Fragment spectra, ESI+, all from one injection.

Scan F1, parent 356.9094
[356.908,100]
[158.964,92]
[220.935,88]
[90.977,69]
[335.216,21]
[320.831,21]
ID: Likely inorganic or metal-containing ion. RT = 1571 s CE 21.

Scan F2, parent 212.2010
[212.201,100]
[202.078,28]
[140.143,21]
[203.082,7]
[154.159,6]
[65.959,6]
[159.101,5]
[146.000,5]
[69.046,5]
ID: Best ion formula, uncertain: C13H26NO+. RT = 1570 s CE 21.

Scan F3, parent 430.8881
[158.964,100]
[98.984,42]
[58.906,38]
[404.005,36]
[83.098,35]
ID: Likely inorganic or metal-containing ion. The spectrum may be mixed. RT = 1576 s CE 21.

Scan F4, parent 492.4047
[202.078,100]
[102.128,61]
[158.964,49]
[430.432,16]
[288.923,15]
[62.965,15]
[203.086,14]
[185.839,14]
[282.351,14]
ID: Best ion formula, uncertain: C30H54NO4+. This scan alone may not settle the call. RT = 1569 s CE 21.

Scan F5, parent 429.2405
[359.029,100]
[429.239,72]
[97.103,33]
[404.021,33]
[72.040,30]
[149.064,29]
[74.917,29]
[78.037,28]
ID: Likely siloxane background ion. This scan alone may not settle the call. RT = 1572 s CE 21.

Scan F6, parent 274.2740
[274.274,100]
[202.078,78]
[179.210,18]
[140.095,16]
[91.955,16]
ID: Best ion formula, uncertain: C16H36NO2+. Some main peaks are unassigned, so the spectrum may be mixed. RT = 1569 s CE 21.

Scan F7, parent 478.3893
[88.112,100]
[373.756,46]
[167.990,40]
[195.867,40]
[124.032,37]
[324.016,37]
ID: Best ion formula, uncertain: C29H52NO4+. This scan alone may not settle the call. Some main peaks are unassigned, so the spectrum may be mixed. RT = 1574 s CE 21.

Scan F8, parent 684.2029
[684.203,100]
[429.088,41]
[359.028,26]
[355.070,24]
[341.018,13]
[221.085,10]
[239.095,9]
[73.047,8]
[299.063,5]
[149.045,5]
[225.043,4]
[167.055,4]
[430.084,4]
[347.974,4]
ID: Likely siloxane background ion. RT = 1573 s CE 21.

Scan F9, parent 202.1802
[184.170,100] [C11H22NO+ (loss of H2O)]
[202.180,62] [C11H24NO2+ precursor]
[170.154,40] [C10H20NO+ (loss of CH4O)]
[109.877,19]
[154.965,17]
ID: C11H24NO2+; most likely C11H23NO2 as [M+H]+. No structure assigned. RT = 1571 s CE 21.
Ranked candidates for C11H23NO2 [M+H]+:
- 11-aminoundecanoicacid, NCCCCCCCCCCC(=O)O, p=0.30
- 3-hydroxyundecanamide, CCCCCCCCC(O)CC(N)=O, p=0.03
- other, p=0.67

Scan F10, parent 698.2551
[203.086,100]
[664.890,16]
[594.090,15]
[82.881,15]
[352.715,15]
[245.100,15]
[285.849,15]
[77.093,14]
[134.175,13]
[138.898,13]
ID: Likely siloxane background ion. This scan alone may not settle the call. RT = 1575 s CE 21.

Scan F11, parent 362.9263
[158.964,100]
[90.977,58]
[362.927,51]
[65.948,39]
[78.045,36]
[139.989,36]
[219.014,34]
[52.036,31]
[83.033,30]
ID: Probably not a sample metabolite as such: salt cluster ion, C5H5O10Na6+. This scan alone may not settle the call. RT = 1573 s CE 21.

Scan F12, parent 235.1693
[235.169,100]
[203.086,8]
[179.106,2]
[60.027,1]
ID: Best ion formula, uncertain: C15H23O2+. RT = 1573 s CE 21.

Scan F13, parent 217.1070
[217.106,100] [C10H17O5+ precursor]
[173.081,17] [C8H13O4+ (loss of C2H4O)]
[155.070,13] [C8H11O3+ (loss of C2H6O2)]
[111.044,8] [C6H7O2+]
[49.930,5]
ID: Best ion formula, uncertain: C10H17O5+. RT = 1571 s CE 21.
Ranked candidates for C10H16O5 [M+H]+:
- Lactone G (AA-DEG), O=C1CCCCC(=O)OCCOCCO1, p=0.14
- CC1OC2OC(C)C3OC(C)OC3C2O1, p=0.05
- CC1OC2OC3C(C)OC(C)OC3C2O1, p=0.03
- other, p=0.78

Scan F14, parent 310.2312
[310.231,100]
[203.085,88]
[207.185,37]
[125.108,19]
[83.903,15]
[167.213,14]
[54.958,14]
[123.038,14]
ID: Best ion formula, uncertain: C17H32N3S+. This scan alone may not settle the call. RT = 1575 s CE 21.

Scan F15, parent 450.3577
[60.081,100] [C3H10N+]
[107.914,29]
[246.090,29]
[88.867,29]
ID: Best ion formula, uncertain: C27H48NO4+. RT = 1571 s CE 21.

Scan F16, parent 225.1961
[225.196,100] [C13H25N2O+ precursor]
[102.128,4] [C6H16N+]
[100.112,4] [C6H14N+]
[86.880,2]
[89.090,2]
ID: C13H25N2O+; most likely C13H24N2O as [M+H]+. No structure assigned. RT = 1575 s CE 21.
Ranked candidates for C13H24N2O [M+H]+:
- Dicyclohexylurea, O=C(NC1CCCCC1)NC1CCCCC1, p=0.36
- other, p=0.64

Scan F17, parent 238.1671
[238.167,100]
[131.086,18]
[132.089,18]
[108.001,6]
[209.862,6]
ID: The ion is C18H21+. The selected precursor is its M+1 isotope peak. RT = 1573 s CE 21.

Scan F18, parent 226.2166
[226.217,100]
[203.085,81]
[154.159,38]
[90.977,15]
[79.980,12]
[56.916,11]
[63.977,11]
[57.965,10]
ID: Best ion formula, uncertain: C14H28NO+. This scan alone may not settle the call. The spectrum may be mixed. RT = 1574 s CE 21.

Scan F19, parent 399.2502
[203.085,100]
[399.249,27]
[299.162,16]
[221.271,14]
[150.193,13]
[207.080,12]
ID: Candidate ion formulas, none certain: C18H40O7P+ 0.27. The spectrum may be mixed. RT = 1572 s CE 21.

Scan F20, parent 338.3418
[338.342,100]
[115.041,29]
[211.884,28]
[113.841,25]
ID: Best ion formula, uncertain: C22H44NO+. This scan alone may not settle the call. RT = 1574 s CE 21.

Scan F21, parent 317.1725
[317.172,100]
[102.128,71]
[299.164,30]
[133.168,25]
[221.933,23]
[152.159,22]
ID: Best ion formula, uncertain: C17H26NaO4+. This ion alone may not settle the call. Some main peaks are unassigned, so the spectrum may be mixed. The spectrum may be mixed. RT = 1575 s CE 21.

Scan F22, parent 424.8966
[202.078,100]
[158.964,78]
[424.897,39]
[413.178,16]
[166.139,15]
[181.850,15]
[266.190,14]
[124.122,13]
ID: Likely inorganic or metal-containing ion. This scan alone may not settle the call. RT = 1570 s CE 21.

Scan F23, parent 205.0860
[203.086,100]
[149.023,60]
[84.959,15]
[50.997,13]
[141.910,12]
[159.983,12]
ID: Best ion formula, uncertain: C12H13O3+. This scan alone may not settle the call. RT = 1575 s CE 21.

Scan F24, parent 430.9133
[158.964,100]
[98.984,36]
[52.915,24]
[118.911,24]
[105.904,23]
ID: Likely inorganic or metal-containing ion. The spectrum may be mixed. RT = 1574 s CE 21.

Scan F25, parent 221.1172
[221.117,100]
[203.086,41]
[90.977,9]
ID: Best ion formula, uncertain: C13H17O3+. May be an in-source fragment. RT = 1572 s CE 21.

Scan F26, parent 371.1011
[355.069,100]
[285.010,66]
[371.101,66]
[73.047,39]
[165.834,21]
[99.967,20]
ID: Likely siloxane background ion. This scan alone may not settle the call. RT = 1572 s CE 21.

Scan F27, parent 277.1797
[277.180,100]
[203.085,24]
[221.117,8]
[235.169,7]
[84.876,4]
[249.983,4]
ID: Best ion formula, uncertain: C17H25O3+. RT = 1576 s CE 21.

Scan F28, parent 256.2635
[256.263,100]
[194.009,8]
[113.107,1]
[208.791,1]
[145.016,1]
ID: Best ion formula, uncertain: C16H34NO+. RT = 1573 s CE 21.

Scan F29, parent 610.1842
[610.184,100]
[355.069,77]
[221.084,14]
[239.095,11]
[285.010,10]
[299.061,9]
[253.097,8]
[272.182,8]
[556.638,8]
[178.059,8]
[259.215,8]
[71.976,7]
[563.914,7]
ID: Likely siloxane background ion. This scan alone may not settle the call. RT = 1576 s CE 21.

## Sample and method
Organism: Homo sapiens; human cytomegalovirus
Mass spectrometer: Thermo Orbitrap Exploris 240
Dose: 100 ug/mL
Material: cultured primary fibroblast cells
Treatment: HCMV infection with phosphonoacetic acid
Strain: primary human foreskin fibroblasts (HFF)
Time: 72 hours post infection
Method: positive mode, reversed phase C18
Project: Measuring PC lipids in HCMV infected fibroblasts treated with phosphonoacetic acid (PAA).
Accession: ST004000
